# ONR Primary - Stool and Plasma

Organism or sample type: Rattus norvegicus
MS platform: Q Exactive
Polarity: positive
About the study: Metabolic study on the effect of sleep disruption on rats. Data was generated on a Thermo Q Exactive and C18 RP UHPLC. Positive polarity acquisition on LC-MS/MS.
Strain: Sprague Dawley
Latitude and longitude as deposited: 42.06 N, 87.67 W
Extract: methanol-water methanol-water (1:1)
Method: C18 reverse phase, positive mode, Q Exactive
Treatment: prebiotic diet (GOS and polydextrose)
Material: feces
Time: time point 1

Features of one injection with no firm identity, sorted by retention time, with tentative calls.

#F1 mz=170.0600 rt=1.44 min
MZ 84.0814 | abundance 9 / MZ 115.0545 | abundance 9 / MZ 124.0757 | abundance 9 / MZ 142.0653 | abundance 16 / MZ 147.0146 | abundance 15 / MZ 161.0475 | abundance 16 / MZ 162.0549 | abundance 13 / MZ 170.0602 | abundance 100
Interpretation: Mass differences fit CO to 142.0653. The ion is C11H8NO+. A better scan would help confirm this.

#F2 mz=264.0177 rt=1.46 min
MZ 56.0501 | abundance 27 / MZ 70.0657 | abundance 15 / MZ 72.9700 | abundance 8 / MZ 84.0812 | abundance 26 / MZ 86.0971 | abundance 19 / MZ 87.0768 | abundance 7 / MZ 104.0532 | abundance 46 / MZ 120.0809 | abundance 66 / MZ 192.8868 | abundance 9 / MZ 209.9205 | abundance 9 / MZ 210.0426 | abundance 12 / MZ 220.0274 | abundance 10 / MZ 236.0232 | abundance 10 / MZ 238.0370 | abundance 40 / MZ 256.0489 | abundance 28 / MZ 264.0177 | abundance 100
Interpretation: Mass differences fit CO to 236.0232, CO2 to 220.0274. Low-mass fragments fit 70.0657 C4H8N+, 56.0501 C3H6N+. Commonly read as 70.0657 (proline immonium), though other structures fit.

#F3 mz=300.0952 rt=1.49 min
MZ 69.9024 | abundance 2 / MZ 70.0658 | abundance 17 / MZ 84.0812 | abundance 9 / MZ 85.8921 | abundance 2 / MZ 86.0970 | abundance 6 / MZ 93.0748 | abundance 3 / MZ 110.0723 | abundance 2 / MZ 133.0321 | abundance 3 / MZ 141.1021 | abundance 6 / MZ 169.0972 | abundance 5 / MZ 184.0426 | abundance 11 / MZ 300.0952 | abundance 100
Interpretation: Low-mass fragments fit 86.0970 C5H12N+, 84.0812 C5H10N+, 70.0658 C4H8N+. Commonly read as 86.0970 (leucine or isoleucine immonium), 84.0812 (lysine or pipecolate immonium), 70.0658 (proline immonium), though other structures fit.

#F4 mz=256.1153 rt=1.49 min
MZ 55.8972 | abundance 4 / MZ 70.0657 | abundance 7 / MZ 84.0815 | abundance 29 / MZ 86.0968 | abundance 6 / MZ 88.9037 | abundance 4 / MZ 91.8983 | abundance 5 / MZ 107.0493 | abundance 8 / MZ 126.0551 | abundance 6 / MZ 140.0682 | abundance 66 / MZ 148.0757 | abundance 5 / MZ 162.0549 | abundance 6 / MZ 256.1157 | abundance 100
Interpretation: Fragment formulas: 140.0682 C5H11NNaO2+, 107.0493 C7H7O+, 84.0815 C5H10N+, 70.0657 C4H8N+. Best ion formula, uncertain: C10H19NNaO5+.

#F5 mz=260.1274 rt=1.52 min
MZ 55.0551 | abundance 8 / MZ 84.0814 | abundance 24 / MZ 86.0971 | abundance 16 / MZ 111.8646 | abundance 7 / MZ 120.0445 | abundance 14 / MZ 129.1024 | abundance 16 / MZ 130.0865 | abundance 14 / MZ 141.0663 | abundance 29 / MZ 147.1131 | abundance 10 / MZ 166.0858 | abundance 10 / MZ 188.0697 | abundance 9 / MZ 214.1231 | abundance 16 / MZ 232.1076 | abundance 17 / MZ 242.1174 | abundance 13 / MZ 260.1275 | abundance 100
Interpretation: Mass differences fit H2O to 242.1174, CH2O2 to 214.1231. Low-mass fragments fit 130.0865 C6H12NO2+, 129.1024 C6H13N2O+, 86.0971 C5H12N+, 84.0814 C5H10N+. Commonly read as 86.0971 (leucine or isoleucine immonium), 84.0814 (lysine or pipecolate immonium), though other structures fit.

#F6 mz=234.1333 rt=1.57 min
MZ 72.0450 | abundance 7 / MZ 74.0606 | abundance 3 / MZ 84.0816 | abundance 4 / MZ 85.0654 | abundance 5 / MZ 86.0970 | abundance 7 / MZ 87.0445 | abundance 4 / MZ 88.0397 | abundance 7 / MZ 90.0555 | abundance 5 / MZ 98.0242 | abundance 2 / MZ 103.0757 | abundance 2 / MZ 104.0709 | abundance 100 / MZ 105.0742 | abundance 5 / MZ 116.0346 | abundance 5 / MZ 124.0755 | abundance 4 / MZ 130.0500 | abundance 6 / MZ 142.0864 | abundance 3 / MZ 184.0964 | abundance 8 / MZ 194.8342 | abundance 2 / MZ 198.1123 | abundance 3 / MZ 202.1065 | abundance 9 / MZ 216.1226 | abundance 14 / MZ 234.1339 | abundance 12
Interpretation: Mass differences fit H2O to 216.1226. Main product ions: 216.1226 C10H18NO4+, 184.0964 C9H14NO3+, 104.0709 C4H10NO2+, 88.0397 C3H6NO2+, 86.0970 C5H12N+, 72.0450 C3H6NO+. [M+H]+ of C10H19NO5; best candidate, uncertain: Methyl pantothenate, COC(=O)CCNC(=O)C(O)C(C)(C)CO.
Possible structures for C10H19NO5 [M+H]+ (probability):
- Methyl pantothenate, COC(=O)CCNC(=O)C(O)C(C)(C)CO: 0.64
- not listed: 0.36

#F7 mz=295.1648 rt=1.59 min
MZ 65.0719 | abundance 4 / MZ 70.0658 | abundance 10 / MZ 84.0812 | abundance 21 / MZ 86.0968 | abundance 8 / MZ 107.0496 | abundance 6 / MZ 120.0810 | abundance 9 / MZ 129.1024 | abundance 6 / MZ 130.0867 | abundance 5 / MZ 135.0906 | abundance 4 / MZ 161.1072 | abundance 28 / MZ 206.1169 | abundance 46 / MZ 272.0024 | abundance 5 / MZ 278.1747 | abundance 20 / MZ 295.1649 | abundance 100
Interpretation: Best ion formula, uncertain: C15H23N2O4+.

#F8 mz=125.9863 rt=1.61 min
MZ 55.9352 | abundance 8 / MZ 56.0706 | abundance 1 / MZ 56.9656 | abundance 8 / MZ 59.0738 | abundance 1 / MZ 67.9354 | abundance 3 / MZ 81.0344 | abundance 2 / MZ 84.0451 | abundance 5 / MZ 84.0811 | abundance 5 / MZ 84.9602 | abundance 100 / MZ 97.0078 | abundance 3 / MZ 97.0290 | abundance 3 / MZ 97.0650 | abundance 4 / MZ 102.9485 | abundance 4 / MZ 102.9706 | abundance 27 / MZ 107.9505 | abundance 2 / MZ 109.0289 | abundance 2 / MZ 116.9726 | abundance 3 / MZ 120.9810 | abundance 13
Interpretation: Reads as calcium adduct ion (CaC3H4NO2+).

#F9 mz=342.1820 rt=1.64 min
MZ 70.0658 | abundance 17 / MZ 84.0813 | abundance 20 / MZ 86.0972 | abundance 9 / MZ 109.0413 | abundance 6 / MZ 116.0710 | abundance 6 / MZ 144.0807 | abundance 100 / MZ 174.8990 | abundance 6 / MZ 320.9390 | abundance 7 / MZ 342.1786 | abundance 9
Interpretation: Low-mass fragments fit 144.0807 C10H10N+, 116.0710 C5H10NO2+, 86.0972 C5H12N+, 84.0813 C5H10N+, 70.0658 C4H8N+. Commonly read as 84.0813 (lysine or pipecolate immonium), 70.0658 (proline immonium), though other structures fit. Candidate ion formulas, none certain: C19H24N3O3+ (76% of fragment height); C17H29NO4P+ (84% of fragment height).

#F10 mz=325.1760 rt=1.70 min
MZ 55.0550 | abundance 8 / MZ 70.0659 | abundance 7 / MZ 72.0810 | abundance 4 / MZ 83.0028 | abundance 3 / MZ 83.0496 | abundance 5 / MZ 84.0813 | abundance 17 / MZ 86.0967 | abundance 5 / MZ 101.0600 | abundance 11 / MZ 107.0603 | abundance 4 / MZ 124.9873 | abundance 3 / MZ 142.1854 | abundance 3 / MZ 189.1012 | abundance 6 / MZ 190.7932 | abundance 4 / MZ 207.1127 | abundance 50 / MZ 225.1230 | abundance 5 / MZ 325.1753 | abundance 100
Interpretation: Best ion formula, uncertain: C16H25N2O5+. A better scan would help confirm this.

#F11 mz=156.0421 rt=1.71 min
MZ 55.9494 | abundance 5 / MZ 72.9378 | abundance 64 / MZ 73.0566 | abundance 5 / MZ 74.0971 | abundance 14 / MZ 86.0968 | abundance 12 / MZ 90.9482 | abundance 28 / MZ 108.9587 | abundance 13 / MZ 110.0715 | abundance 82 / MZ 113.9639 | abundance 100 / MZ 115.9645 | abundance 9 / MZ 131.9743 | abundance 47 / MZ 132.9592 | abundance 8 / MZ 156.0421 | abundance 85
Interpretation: Unknown.

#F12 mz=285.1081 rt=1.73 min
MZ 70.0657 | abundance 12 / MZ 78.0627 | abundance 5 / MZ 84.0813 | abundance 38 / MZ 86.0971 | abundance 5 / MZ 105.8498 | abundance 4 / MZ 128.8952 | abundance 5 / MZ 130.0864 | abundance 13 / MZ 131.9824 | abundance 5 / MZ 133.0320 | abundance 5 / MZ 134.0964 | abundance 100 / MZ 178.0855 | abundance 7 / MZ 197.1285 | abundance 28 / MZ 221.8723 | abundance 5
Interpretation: Low-mass fragments fit 130.0864 C6H12NO2+, 86.0971 C5H12N+, 84.0813 C5H10N+, 70.0657 C4H8N+. Commonly read as 84.0813 (lysine or pipecolate immonium), though other structures fit. Candidate ion formulas, none certain: C12H17N2O6+ (66% of fragment height). Top candidate: [M+H]+ of C12H16N2O6.

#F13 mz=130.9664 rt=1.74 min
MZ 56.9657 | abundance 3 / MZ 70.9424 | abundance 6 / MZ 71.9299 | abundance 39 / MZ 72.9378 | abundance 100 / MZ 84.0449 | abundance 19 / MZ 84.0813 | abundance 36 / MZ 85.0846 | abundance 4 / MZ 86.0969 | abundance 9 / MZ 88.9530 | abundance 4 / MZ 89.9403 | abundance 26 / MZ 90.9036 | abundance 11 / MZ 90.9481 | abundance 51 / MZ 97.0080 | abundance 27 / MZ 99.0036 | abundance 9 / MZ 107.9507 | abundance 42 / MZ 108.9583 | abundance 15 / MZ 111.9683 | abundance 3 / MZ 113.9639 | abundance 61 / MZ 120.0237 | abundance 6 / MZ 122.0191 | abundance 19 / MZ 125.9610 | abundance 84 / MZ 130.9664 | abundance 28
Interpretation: Likely inorganic or metal-containing ion.

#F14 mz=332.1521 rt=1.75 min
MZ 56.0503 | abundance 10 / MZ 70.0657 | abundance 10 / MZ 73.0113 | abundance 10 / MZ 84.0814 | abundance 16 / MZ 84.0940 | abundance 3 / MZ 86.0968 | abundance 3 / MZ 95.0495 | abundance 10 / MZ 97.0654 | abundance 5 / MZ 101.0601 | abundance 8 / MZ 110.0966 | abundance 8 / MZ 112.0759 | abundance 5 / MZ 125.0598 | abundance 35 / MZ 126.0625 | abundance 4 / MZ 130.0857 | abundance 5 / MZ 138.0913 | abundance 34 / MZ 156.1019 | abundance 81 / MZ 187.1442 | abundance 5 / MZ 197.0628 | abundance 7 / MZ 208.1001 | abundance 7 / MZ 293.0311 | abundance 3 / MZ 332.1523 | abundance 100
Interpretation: Best ion formula, uncertain: C15H26NO5S+.

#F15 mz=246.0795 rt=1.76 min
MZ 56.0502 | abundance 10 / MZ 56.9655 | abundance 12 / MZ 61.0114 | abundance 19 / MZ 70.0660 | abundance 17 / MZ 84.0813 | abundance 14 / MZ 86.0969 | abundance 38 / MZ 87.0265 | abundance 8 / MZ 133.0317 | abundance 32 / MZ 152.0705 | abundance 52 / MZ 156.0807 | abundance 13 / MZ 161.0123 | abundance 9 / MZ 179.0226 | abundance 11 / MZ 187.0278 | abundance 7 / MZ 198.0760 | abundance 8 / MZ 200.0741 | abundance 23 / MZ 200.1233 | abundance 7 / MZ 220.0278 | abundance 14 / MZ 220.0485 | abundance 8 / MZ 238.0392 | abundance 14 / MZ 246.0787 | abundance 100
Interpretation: Mass differences fit CH2O2 to 200.0741, CH4S to 198.0760. Low-mass fragments fit 86.0969 C5H12N+, 84.0813 C5H10N+, 56.0502 C3H6N+. Commonly read as 86.0969 (leucine or isoleucine immonium), 84.0813 (lysine or pipecolate immonium), though other structures fit. Candidate ion formulas, none certain: C10H16NO4S+ (55% of fragment height). Top candidate: [M+H]+ of C10H15NO4S.

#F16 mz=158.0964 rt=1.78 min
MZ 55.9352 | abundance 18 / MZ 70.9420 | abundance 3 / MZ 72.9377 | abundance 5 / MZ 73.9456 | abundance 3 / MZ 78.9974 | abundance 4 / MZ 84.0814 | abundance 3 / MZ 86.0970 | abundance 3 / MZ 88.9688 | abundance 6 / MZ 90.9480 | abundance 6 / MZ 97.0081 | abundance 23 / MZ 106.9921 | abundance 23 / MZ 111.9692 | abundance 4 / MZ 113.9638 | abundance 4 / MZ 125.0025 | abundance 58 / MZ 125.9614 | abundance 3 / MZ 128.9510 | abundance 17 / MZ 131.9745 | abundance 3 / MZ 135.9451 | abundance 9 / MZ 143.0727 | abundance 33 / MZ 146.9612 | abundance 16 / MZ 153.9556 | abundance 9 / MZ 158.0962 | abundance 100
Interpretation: The ion is C11H12N+. May be an in-source fragment. Some main peaks are unassigned, so the spectrum may be mixed.

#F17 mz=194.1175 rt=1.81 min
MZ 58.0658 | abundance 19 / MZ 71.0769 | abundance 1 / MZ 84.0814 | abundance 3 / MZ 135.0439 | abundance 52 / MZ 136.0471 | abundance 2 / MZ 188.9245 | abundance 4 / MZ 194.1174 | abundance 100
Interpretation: Mass differences fit C3H9N to 135.0439. Fragment formulas: 135.0439 C8H7O2+, 84.0814 C5H10N+, 58.0658 C3H8N+. C11H16NO2+; most likely C11H16NO2 as [M]+. No structure assigned.
Possible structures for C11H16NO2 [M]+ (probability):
- (4-carboxyphenyl)methyl-trimethylazanium, C[N+](C)(C)Cc1ccc(C(=O)O)cc1: 0.48
- (3-carboxyphenyl)methyl-trimethylazanium, C[N+](C)(C)Cc1cccc(C(=O)O)c1: 0.03
- not listed: 0.49

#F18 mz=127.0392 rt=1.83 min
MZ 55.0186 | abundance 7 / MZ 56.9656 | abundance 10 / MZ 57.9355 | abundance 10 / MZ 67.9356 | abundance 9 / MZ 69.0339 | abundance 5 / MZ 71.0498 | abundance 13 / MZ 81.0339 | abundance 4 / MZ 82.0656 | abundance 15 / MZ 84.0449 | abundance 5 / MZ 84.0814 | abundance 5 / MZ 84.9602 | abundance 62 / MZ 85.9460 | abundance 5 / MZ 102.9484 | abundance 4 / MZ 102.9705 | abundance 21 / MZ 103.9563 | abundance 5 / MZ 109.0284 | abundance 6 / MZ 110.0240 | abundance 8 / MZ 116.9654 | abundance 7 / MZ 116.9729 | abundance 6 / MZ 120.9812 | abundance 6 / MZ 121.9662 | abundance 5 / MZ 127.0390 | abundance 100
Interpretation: Mass differences fit H2O to 109.0284. The ion is C6H7O3+. A better scan would help confirm this.

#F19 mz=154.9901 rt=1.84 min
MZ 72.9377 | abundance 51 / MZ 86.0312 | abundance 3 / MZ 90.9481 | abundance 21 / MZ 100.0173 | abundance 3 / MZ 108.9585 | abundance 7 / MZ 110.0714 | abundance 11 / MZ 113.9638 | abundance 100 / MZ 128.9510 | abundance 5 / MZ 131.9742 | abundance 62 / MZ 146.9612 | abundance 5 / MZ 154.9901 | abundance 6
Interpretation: Likely inorganic or metal-containing ion.

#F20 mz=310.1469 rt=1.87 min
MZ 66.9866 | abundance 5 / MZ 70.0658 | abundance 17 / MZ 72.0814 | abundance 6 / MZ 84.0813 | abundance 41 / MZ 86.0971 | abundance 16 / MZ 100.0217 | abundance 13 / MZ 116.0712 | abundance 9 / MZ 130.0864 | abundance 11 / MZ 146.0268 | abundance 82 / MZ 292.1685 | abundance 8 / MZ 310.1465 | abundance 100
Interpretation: Low-mass fragments fit 130.0864 C6H12NO2+, 116.0712 C5H10NO2+, 86.0971 C5H12N+, 84.0813 C5H10N+, 72.0814 C4H10N+, 70.0658 C4H8N+. Commonly read as 86.0971 (leucine or isoleucine immonium), 84.0813 (lysine or pipecolate immonium), 70.0658 (proline immonium), though other structures fit. Candidate ion formulas, none certain: C16H24NO3S+ (88% of fragment height). Top candidate: [M+H]+ of C16H23NO3S.

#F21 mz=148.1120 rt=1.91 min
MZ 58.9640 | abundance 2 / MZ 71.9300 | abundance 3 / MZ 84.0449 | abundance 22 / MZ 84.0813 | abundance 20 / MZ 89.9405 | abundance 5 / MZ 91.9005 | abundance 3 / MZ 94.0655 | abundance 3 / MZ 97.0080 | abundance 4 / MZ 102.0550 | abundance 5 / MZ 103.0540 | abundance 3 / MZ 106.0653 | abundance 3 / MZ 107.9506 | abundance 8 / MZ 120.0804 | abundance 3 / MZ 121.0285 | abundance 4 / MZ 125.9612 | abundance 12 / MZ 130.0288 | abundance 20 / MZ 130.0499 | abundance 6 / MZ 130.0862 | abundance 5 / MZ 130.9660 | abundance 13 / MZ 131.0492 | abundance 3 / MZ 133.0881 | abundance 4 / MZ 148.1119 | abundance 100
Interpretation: Mass differences fit C2H4 to 120.0804, C3H6 to 106.0653, C2H7N to 103.0540. Best ion formula, uncertain: C10H14N+. The call may need more than this one scan.

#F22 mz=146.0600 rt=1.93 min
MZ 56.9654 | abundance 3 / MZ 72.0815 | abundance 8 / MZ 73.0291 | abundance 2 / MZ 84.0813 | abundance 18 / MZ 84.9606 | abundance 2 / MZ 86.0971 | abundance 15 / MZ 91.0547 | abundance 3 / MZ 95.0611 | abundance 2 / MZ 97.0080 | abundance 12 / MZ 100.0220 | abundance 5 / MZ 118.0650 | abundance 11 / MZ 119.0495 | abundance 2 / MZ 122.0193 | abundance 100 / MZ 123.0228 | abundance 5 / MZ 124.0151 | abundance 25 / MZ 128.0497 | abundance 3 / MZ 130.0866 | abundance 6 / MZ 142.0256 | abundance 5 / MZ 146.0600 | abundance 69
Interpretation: Mass differences fit CO to 118.0650. Best ion formula, uncertain: C9H8NO+. May be an in-source fragment. Some main peaks are unassigned, so the spectrum may be mixed.
